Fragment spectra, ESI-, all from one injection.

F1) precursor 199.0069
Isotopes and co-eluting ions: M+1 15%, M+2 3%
strong (>30%): 199.0072 [C8H7O4S- (precursor)]
medium (5-30%): 135.0452 [C8H7O2-]
weak (<5%): 68.0813 96.9759 [C4HOS-] 110.1407 119.9421 130.1154 131.0212 149.0239 [C8H5O3-] 154.1465 162.1956
Result: Ion formula probably C8H7O4S-. Confidence 0.65. It comes off at 3.3 min.
Structure candidates for C8H8O4S [M-H]-, most likely first: 4-acetylbenzenesulfonic acid, CC(=O)c1ccc(S(=O)(=O)O)cc1 (0.17) | other (0.83)

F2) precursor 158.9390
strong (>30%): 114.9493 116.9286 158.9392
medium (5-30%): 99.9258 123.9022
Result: Reads as inorganic or metal-containing ion. Confidence 0.80. It comes off at 3.5 min.

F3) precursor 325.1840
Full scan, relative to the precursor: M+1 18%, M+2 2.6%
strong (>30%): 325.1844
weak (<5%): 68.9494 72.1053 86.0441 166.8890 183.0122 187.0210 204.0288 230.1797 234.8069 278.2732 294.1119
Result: Composition C18H29O3S-; not identified further. A better scan would help confirm this. It comes off at 3.6 min.

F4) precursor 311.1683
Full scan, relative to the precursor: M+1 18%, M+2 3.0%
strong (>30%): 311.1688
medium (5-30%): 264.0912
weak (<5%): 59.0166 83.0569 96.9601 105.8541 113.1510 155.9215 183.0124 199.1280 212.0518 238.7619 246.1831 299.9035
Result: Ion formula probably C17H27O3S-. A better scan would help confirm this. It comes off at 3.6 min.

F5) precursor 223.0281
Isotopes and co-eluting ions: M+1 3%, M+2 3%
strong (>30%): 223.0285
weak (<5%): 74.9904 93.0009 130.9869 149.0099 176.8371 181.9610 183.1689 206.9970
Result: Ion formula probably C7H11O6S-. A better scan would help confirm this. It comes off at 3.6 min.

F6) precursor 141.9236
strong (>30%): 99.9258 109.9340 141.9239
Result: Reads as inorganic or metal-containing ion. A better scan would help confirm this. Confidence 0.53. It comes off at 3.7 min.

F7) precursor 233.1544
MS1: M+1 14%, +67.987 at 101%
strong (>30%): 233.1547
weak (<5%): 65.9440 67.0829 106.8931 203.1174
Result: Ion formula probably C15H21O2-. It comes off at 3.9 min.

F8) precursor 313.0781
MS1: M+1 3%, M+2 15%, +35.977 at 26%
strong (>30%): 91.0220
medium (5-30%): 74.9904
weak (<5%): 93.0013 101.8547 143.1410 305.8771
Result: Candidate ion formulas, none certain: C11H21O6S2- (score 0.70, explains 55%). Top candidate: [M-H]- of C11H22O6S2. If C11H21O6S2-: assigned ions: 93.0013 C2H5O2S-, 91.0220 C3H7OS-, 74.9904 C2H3OS-. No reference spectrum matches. It comes off at 3.9 min.

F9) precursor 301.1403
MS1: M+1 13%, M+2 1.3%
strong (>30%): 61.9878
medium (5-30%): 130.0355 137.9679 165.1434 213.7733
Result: Ion formula probably C13H21N2O6-. Confidence 0.77. It comes off at 3.9 min.

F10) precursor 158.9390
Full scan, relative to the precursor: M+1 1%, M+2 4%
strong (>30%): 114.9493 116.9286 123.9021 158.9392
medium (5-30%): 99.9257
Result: Reads as inorganic or metal-containing ion. Confidence 0.80. It comes off at 4.0 min.

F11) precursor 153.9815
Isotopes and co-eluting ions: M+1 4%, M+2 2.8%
strong (>30%): 80.9649 [HO3S-]
medium (5-30%): 153.9817 [C2H4NO5S- (precursor)]
weak (<5%): 79.9571 116.9346 141.9792
Result: C2H4NO5S-; most likely C2H5NO5S as [M-H]-. No structure assigned. Confidence 0.86. It comes off at 4.0 min.

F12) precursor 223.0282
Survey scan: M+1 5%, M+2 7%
strong (>30%): 223.0285 [C7H11O6S- (precursor)]
weak (<5%): 74.9903 [C2H3OS-] 149.0096 [C4H5O6-] 166.0634 206.9975 [C6H7O6S-]
Result: Ion formula probably C7H11O6S-. A better scan would help confirm this. Confidence 0.84. It comes off at 4.0 min.

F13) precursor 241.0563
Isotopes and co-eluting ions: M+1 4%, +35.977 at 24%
strong (>30%): 225.0249 [C6H9O9-]
medium (5-30%): 91.0220
Result: Ion formula probably C7H13O9-. Confidence 0.51. It comes off at 4.0 min.

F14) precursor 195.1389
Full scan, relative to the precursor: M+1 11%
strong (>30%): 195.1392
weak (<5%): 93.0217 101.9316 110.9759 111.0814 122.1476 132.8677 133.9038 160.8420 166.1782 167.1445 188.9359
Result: C12H19O2-; most likely C12H20O2 as [M-H]-. No structure assigned. It comes off at 4.1 min.

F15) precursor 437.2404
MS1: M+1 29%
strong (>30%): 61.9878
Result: Candidate ion formulas, none certain: C21H33N4O6- (score 0.34, explains 70%). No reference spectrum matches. It comes off at 4.1 min.

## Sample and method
Organism: Mus musculus
Mass spectrometer: Thermo Exactive Plus Orbitrap
Preparation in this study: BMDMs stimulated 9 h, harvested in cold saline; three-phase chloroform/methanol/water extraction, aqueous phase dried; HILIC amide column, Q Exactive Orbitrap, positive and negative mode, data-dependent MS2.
Time: 9 h
Material: bone marrow-derived macrophages
Method: HILIC, negative mode
Genotype: wild type
Treatment: cystine starvation
Dataset: Innate immune and metabolic signaling retain damaged mitochondria at cell membranes for mitoxyperilysis
Repository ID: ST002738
